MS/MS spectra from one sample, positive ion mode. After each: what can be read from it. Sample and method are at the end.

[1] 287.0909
strong (>30%): 213.091 [C14H13O2+ (loss of C2H2O3)] 209.059 [C14H9O2+ (loss of C2H6O3)] 181.064 [C13H9O+ (loss of C3H6O4)] 241.086 [C15H13O3+ (loss of CH2O2)] 226.062
medium (5-30%): 153.054 [C8H9O3+ (loss of C8H6O2)] 287.091 [precursor] 105.033 [C7H5O+ (loss of C9H10O4)] 255.065 [C15H11O4+ (loss of CH4O)] 227.070 [C14H11O3+ (loss of C2H4O2)]
Which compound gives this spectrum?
[M+H]+ of C16H14O5; a weak lead is 7-Hydroxy-6-methoxydihydroflavonol, COc1cc2c(cc1O)OC(c1ccccc1)C(O)C2=O or something close to it. Eluted at 553 s.

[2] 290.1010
strong (>30%): 255.065 [C15H11O4+ (loss of H2O + NH3)]
medium (5-30%): 227.070 [C14H11O3+ (loss of CH5NO2)] 223.039 197.060 [C13H9O2+ (loss of C2H7NO3)] 125.023 [C6H5O3+ (loss of C9H11NO2)] 199.075 [C13H11O2+ (loss of C2H5NO3)] 105.034 [C7H5O+ (loss of C8H11NO4)] 256.069 229.086 [C14H13O3+ (loss of CH3NO2)] 169.064 [C12H9O+ (loss of C3H7NO4)]
What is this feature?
Ion formula probably C15H16NO5+. Eluted at 553 s.

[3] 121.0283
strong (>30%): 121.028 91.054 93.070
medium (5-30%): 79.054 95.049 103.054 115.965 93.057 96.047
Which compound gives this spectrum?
Ion formula probably C7H5O2+. Another ion of the same compound would help confirm this. Eluted at 554 s.

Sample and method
Organisms in the study include: Bacteria, Fungi
MS platform: Q Exactive Plus
Study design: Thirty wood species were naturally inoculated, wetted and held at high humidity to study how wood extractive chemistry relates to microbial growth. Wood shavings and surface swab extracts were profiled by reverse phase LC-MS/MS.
Extract: 50% methanol soak
Method: reverse phase LC-MS/MS, Q Exactive Plus
Material: wood shavings extract
Data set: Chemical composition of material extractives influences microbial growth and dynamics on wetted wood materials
